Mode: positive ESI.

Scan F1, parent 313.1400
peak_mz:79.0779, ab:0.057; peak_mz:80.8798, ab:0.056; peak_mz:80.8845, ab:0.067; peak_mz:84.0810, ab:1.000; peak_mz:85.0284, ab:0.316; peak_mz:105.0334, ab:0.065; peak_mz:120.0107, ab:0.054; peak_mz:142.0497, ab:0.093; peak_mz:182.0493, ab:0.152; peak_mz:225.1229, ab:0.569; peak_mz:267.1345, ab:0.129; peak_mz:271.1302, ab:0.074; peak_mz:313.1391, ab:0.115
Precursor loses CH2O2 to 267.1345. Small ions: 142.0497 C6H8NO3+, 85.0284 C4H5O2+, 84.0810 C5H10N+. Possible markers: 84.0810 (lysine or pipecolate immonium). Candidate ion formulas, none certain: C14H21N2O6+ (score 0.75, explains 72%). Top candidate: [M+H]+ of C14H20N2O6. Retention 1.5 min.

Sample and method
Source: Mus musculus
Instrument: Q Exactive
Preparation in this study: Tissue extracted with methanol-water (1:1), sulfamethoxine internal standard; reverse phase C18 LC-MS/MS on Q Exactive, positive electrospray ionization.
Sample: sex: female; material: kidney; extract: methanol-water (1:1); method: C18 reverse phase, positive ESI, Q Exactive
Study: ABX 3D Mouse Plates 17-21
Accession: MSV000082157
